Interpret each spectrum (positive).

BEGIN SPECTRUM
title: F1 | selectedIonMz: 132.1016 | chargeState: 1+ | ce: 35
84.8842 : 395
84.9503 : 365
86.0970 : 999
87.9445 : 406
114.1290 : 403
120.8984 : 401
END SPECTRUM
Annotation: C6H14NO2+; most likely C6H13NO2 as [M+H]+. No structure assigned. Much of the strong signal is not assigned to this ion. RT = 0.5 min

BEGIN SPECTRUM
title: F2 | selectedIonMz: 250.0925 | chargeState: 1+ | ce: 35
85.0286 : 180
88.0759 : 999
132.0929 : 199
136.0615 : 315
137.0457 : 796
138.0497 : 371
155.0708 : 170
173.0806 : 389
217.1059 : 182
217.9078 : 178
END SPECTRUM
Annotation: Best ion formula, uncertain: C10H12N5O3+. This ion alone may not settle the call. The spectrum may be mixed. RT = 3.4 min

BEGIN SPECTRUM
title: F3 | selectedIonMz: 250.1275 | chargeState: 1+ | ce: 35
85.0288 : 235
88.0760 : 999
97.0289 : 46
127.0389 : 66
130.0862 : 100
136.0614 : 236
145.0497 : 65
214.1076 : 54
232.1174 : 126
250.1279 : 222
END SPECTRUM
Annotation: C10H20NO6+; most likely C10H19NO6 as [M+H]+. No structure assigned. This scan alone may not settle the call. Estimated probability 0.88. RT = 3.8 min.
Peak formulas, by exact mass: 85.0288 = C4H5O2+ (C6H15NO4 lost); 88.0760 = C4H10NO+ (C6H10O5 lost); 97.0289 = C5H5O2+ (C5H15NO4 lost); 127.0389 = C6H7O3+ (C4H13NO3 lost); 130.0862 = C6H12NO2+ (C4H8O4 lost); 136.0614 = C4H10NO4+ (C6H10O2 lost); 145.0497 = C6H9O4+ (C4H11NO2 lost); 214.1076 = C10H16NO4+ (2 H2O lost); 232.1174 = C10H18NO5+ (H2O lost); 250.1279 = C10H20NO6+ (precursor)
Candidates for C10H19NO6 [M+H]+, with the chance of each: 2-(hydroxymethyl)-6-morpholin-4-yloxane-3,4,5-triol, OCC1OC(N2CCOCC2)C(O)C(O)C1O: 7%; N-[3,4,5-trihydroxy-6-(hydroxymethyl)oxan-2-yl]butanamide, CCCC(=O)NC1OC(CO)C(O)C(O)C1O: 3%; other: 90%

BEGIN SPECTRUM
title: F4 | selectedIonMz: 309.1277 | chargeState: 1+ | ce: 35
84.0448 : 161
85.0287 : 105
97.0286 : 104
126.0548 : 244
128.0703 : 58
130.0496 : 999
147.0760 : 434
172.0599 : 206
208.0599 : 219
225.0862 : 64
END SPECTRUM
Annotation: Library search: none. Formula: undetermined. Precursor loses C6H10O5 to 147.0760. Small ions: 147.0760 C5H11N2O3+, 130.0496 C5H8NO3+, 97.0286 C5H5O2+, 85.0287 C4H5O2+, 84.0448 C4H6NO+. Commonly read as 84.0448 (glutamate or glutamine fragment), though other structures fit. RT = 7.5 min

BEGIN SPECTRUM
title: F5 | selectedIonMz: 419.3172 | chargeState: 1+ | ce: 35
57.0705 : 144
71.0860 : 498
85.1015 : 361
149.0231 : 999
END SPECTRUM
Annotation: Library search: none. Tentative formulas, best first: C23H47O4S+, score 0.29. Small ions: 85.1015 C6H13+, 71.0860 C5H11+, 57.0705 C4H9+. RT = 9.9 min

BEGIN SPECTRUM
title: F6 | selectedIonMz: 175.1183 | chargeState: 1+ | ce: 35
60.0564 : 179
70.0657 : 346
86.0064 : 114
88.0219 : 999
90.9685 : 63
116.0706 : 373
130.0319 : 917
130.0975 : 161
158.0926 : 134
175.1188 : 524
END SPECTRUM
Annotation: Likely Arginine, NC(N)=NCCCC(N)C(=O)O (C6H14N4O2, [M+H]+). Much of the strong signal is not assigned to this ion. RT = 11.9 min

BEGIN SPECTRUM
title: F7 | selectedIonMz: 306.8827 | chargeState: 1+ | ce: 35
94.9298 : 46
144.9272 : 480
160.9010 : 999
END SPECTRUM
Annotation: Likely inorganic or metal-containing ion. Estimated probability 0.80. RT = 17.0 min

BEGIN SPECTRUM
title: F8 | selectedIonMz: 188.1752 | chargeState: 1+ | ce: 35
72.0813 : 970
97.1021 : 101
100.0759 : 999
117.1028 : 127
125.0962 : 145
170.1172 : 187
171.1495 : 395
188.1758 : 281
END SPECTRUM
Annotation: Likely N1-Acetylspermidine, CC(=O)NCCCNCCCCN or a close isomer (C9H21N3O, [M+H]+). Estimated probability 0.70. RT = 20.4 min.
Peak formulas, by exact mass: 72.0813 = C4H10N+ (C5H12N2O lost); 97.1021 = C7H13+ (C2H9N3O lost); 100.0759 = C5H10NO+ (C4H12N2 lost); 117.1028 = C5H13N2O+ (C4H9N lost); 171.1495 = C9H19N2O+ (NH3 lost); 188.1758 = C9H22N3O+ (precursor)
Candidates for C9H21N3O [M+H]+, with the chance of each: N1-Acetylspermidine, CC(=O)NCCCNCCCCN: 35%; other: 65%

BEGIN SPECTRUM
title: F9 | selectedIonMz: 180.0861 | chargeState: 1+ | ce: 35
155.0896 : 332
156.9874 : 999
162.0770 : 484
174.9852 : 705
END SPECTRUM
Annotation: Best ion formula, uncertain: C6H14NO5+. Much of the strong signal is not assigned to this ion. The spectrum may be mixed. RT = 21.0 min

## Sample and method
Source: Mus musculus
MS platform: Thermo Q Exactive Orbitrap
Study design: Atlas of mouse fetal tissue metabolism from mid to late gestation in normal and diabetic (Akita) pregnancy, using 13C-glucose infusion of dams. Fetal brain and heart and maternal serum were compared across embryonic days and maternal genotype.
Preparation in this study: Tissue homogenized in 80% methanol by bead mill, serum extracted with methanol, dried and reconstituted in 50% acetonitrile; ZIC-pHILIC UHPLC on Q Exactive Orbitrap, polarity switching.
Health: diabetic pregnancy (hyperglycemic)
Material: maternal serum
Time: embryonic day 18
Genotype: Akita diabetic dam
Treatment: 13C-glucose infusion of dam for 3 hours
Study: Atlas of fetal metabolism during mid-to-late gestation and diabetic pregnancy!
